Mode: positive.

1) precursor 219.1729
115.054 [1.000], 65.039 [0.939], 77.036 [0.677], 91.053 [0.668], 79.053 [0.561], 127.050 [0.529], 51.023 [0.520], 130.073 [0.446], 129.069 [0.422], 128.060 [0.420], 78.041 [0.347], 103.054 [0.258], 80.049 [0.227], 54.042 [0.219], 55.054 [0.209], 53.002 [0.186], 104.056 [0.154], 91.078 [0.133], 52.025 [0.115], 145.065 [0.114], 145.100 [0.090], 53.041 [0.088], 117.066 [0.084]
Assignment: Likely formula C15H22O ([M+H]+, ion C15H23O+). A better scan would help confirm this. Confidence 0.87. Retention 1.8 min.
Peak formulas, by exact mass: 145.100: C11H13+; 115.054: C9H7+; 103.054: C8H7+; 91.053: C7H7+; 79.053: C6H7+; 65.039: C5H5+; 55.054: C4H7+; 53.002: C3HO+; 51.023: C4H3+

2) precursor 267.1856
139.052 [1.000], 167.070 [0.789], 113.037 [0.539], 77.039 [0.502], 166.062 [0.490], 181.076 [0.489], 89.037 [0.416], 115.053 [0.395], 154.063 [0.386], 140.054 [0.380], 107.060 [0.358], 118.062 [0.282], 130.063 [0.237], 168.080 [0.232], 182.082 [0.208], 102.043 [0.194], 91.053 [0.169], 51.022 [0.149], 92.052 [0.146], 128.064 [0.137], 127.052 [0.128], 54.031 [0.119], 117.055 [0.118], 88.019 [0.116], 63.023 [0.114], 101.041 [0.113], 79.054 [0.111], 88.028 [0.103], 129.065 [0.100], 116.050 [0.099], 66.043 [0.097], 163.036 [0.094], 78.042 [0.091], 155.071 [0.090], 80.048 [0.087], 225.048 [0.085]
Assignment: The ion is C18H23N2+. A better scan would help confirm this. Confidence 0.97. Retention 1.8 min.
Peak formulas, by exact mass: 181.076: C12H9N2+; 168.080: C12H10N+; 154.063: C11H8N+; 139.052: C11H7+; 130.063: C9H8N+; 116.050: C8H6N+; 115.053: C9H7+; 113.037: C9H5+; 107.060: C6H7N2+; 91.053: C7H7+; 89.037: C7H5+; 80.048: C5H6N+; 79.054: C6H7+; 77.039: C6H5+; 63.023: C5H3+; 51.022: C4H3+

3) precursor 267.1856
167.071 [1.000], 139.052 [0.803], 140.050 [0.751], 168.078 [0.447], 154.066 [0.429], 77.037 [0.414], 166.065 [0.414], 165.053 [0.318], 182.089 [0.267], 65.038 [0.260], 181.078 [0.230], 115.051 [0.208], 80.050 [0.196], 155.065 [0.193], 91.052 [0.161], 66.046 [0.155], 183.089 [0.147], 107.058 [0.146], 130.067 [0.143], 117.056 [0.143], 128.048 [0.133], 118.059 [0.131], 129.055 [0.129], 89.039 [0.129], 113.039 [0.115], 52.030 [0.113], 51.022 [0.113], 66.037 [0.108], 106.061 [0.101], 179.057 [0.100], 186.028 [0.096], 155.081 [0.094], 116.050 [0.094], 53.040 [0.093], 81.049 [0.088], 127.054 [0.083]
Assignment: Likely calcium adduct ion: CaC14H29NO+. Confidence 0.55. Retention 1.8 min.

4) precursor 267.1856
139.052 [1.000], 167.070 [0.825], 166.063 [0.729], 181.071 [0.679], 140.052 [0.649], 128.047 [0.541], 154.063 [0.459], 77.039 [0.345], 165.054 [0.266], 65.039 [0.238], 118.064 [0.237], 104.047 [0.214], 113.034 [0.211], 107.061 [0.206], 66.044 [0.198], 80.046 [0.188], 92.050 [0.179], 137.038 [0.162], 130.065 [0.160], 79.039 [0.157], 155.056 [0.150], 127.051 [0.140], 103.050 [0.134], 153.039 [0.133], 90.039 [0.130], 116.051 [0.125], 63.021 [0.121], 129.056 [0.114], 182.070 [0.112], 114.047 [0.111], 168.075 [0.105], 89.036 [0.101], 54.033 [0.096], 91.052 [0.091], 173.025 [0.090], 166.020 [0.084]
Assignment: The ion is C18H23N2+. A better scan would help confirm this. Some main peaks are unassigned, so the spectrum may be mixed. Retention 1.8 min.

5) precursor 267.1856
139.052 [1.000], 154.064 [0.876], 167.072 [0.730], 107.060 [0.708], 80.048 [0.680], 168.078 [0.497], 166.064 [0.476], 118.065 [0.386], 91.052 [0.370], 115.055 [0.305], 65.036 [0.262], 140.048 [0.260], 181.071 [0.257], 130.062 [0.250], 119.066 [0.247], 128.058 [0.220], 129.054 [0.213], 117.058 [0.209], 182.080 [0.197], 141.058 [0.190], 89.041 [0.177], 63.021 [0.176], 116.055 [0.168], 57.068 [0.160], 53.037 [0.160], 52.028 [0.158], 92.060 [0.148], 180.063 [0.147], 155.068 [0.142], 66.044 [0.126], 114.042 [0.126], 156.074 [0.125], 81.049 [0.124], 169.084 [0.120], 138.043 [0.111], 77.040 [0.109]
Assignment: The ion is C18H23N2+. A better scan would help confirm this. Confidence 0.95. Retention 1.8 min.
Peak formulas, by exact mass: 166.064: C12H8N+; 154.064: C11H8N+; 140.048: C10H6N+; 139.052: C11H7+; 118.065: C8H8N+; 115.055: C9H7+; 107.060: C6H7N2+; 91.052: C7H7+; 80.048: C5H6N+; 63.021: C5H3+; 57.068: C4H9+; 53.037: C4H5+

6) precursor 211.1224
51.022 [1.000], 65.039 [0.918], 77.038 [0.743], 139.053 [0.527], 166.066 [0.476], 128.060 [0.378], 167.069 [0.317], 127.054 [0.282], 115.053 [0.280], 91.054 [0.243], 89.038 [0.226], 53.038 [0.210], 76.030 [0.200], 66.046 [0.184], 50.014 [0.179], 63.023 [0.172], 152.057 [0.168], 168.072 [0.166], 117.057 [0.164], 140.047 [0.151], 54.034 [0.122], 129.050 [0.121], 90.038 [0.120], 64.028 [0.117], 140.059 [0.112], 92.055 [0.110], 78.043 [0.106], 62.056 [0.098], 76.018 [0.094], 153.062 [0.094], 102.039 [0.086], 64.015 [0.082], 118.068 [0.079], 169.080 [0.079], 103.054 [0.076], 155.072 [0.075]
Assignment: Likely formula C14H14N2 ([M+H]+, ion C14H15N2+). Confidence 0.86. Retention 1.9 min.
Peak formulas, by exact mass: 166.066: C12H8N+; 139.053: C11H7+; 127.054: C10H7+; 115.053: C9H7+; 103.054: C8H7+; 91.054: C7H7+; 89.038: C7H5+; 77.038: C6H5+; 65.039: C5H5+; 63.023: C5H3+; 54.034: C3H4N+; 53.038: C4H5+; 51.022: C4H3+
Ranked candidates for C14H14N2 [M+H]+: 7% N,N-diphenylaziridin-1-amine, c1ccc(N(c2ccccc2)N2CC2)cc1; 5% 2-ethenyl-1,1-diphenylhydrazine, C=CNN(c1ccccc1)c1ccccc1; 88% not listed

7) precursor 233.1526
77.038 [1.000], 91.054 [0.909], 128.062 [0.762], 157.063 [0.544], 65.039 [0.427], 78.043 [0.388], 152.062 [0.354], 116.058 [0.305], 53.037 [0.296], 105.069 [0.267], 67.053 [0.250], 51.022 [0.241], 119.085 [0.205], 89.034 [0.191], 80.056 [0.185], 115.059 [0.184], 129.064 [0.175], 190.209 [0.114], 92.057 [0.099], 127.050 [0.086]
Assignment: Tentative composition C15H21O2+. Confidence 0.79. Retention 1.8 min.
Peak formulas, by exact mass: 119.085: C9H11+; 105.069: C8H9+; 91.054: C7H7+; 77.038: C6H5+; 67.053: C5H7+; 65.039: C5H5+; 53.037: C4H5+; 51.022: C4H3+
Ranked candidates for C15H20O2 [M+H]+: 8% dec-2-en-4,6-diynyl 3-methylbutanoate, CCCC#CC#CC=CCOC(=O)CC(C)C; 4% 8-Decene-4,6-diyn-1-yl 3-methylbutanoate, CC=CC#CC#CCCCOC(=O)CC(C)C; 88% not listed

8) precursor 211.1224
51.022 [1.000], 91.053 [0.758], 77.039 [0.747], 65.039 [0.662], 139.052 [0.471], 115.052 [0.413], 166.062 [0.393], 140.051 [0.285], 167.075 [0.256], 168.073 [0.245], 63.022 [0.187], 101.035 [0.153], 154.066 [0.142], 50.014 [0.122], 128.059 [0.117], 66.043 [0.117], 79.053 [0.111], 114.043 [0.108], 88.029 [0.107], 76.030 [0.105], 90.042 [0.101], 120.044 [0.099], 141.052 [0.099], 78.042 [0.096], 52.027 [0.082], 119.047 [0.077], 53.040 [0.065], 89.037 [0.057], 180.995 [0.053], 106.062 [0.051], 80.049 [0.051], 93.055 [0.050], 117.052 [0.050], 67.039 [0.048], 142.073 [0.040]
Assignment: Likely formula C14H14N2 ([M+H]+, ion C14H15N2+). Confidence 0.88. Retention 1.9 min.
Peak formulas, by exact mass: 154.066: C11H8N+; 115.052: C9H7+; 91.053: C7H7+; 89.037: C7H5+; 80.049: C5H6N+; 79.053: C6H7+; 77.039: C6H5+; 65.039: C5H5+; 63.022: C5H3+; 53.040: C4H5+; 51.022: C4H3+
Ranked candidates for C14H14N2 [M+H]+: 7% N,N-diphenylaziridin-1-amine, c1ccc(N(c2ccccc2)N2CC2)cc1; 5% 2-ethenyl-1,1-diphenylhydrazine, C=CNN(c1ccccc1)c1ccccc1; 88% not listed

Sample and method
Source: Antarctic bacteria
Mass spectrometer: Agilent QTOF
Preparation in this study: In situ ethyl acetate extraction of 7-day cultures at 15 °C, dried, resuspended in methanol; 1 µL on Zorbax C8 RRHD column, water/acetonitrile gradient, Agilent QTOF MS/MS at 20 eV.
Treatment: lipopolysaccharide (LPS)
Medium: ES
Data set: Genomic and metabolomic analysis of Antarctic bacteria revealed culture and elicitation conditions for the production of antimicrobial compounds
